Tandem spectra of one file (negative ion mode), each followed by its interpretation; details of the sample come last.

spec = Spectrum(Spectrum=1, SelectedIonMz=394.3331, peaks=[(130.0870,999,"C6H12NO2-"),(350.3431,329,"C23H44NO- (loss of CO2)"),(351.3474,197),(394.3329,862,"precursor")])
-> C24H44NO3-; most likely C24H45NO3 as [M-H]-. No structure assigned. Class: Carboxylic acids and derivatives. Observed at 475 s.

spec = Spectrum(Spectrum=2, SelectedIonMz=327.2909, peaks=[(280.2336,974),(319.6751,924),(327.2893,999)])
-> The ion is C20H39O3-. A better scan would help confirm this. Much of the strong signal is not assigned to this ion. Observed at 478 s.

spec = Spectrum(Spectrum=3, SelectedIonMz=419.2798, peaks=[(105.0617,65),(121.0295,999,"C7H5O2-"),(297.2466,133)])
-> The ion is C25H39O5-. Observed at 479 s.
Ranked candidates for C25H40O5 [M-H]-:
- 10-benzoyloxy-9-hydroxyoctadecanoic acid, CCCCCCCCC(OC(=O)c1ccccc1)C(O)CCCCCCCC(=O)O, p=0.07
- 13-benzoyloxy-12-hydroxyoctadecanoic acid, CCCCCC(OC(=O)c1ccccc1)C(O)CCCCCCCCCCC(=O)O, p=0.06
- other, p=0.87

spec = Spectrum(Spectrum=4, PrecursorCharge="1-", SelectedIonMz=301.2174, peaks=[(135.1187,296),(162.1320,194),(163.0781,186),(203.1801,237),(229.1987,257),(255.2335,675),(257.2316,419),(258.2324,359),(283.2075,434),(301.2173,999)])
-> C20H29O2-; most likely C20H30O2 as [M-H]-. No structure assigned. Observed at 480 s.

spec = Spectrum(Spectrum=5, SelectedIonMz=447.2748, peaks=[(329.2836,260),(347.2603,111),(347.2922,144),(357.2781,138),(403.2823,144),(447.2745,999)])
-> Tentative composition C26H39O6-. A better scan would help confirm this. Observed at 480 s.

spec = Spectrum(Spectrum=6, PrecursorCharge="1-", SelectedIonMz=227.2019, peaks=[(109.9502,8),(110.9871,6),(187.2154,6),(209.1729,7),(209.1919,38,"C14H25O- (loss of H2O)"),(227.2027,999,"precursor")])
-> C14H27O2-; most likely C14H28O2 as [M-H]-. No structure assigned. Class: Fatty Acyls. Observed at 483 s.

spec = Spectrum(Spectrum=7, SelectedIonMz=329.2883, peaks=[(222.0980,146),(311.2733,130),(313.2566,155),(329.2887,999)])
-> Tentative composition C20H39O3-. What was isolated is the M+2 isotope of that ion. Observed at 484 s.

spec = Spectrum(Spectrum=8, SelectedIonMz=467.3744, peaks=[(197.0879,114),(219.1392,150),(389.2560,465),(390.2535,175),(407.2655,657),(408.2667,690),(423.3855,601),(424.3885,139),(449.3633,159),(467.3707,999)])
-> Precursor loses H2O to 449.3633, CO2 to 423.3855. Observed at 485 s.

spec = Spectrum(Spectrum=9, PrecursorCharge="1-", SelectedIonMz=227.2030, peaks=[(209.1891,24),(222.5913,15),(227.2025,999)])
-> Tentative composition C14H27O2-. A better scan would help confirm this. Observed at 486 s.

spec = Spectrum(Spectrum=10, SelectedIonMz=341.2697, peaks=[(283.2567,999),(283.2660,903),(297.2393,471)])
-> The ion is C20H37O4-. A better scan would help confirm this. Much of the strong signal is not assigned to this ion. Observed at 487 s.

spec = Spectrum(Spectrum=11, SelectedIonMz=271.2285, peaks=[(225.2228,999,"C15H29O- (loss of CH2O2)"),(226.2260,212),(271.2273,586,"precursor")])
-> The ion is C16H31O3-. Class: Fatty Acyls. Observed at 487 s.

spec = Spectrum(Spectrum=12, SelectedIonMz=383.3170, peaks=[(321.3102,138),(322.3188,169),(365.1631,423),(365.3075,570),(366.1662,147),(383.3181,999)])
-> C23H43O4-; most likely C23H44O4 as [M-H]-. No structure assigned. Observed at 487 s.

spec = Spectrum(Spectrum=13, SelectedIonMz=311.2589, peaks=[(293.2478,199,"C19H33O2- (loss of H2O)"),(294.2524,144),(311.2576,999,"precursor")])
-> C19H35O3-; most likely C19H36O3 as [M-H]-. No structure assigned. A better scan would help confirm this. Observed at 489 s.

spec = Spectrum(Spectrum=14, SelectedIonMz=341.2702, peaks=[(283.2652,999,"C18H35O2- (loss of C2H2O2)"),(297.2419,503)])
-> The ion is C20H37O4-. A better scan would help confirm this. Observed at 489 s.
Ranked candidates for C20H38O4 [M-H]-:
- FAHFA 18:0/2:0, CCCCCCCCCCCCCCCCCC(=O)OCC(=O)O, p=0.11
- other, p=0.89

spec = Spectrum(Spectrum=15, SelectedIonMz=327.2909, peaks=[(281.2853,54,"C19H37O- (loss of CH2O2)"),(313.2602,32),(327.2907,999,"precursor")])
-> The ion is C20H39O3-. A better scan would help confirm this. Observed at 490 s.

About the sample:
Organism or sample type: Asparagopsis taxiformis
MS platform: Bruker timsTOF
Time: Summer
Sampling year: 2021
Material: gametophyte thalli
Sample metadata: temp: 29; chromatography: Reversed phase; Phenomenex Kinetex C18 (50 x 2.1mm,1.7um); sample source: sample
Project: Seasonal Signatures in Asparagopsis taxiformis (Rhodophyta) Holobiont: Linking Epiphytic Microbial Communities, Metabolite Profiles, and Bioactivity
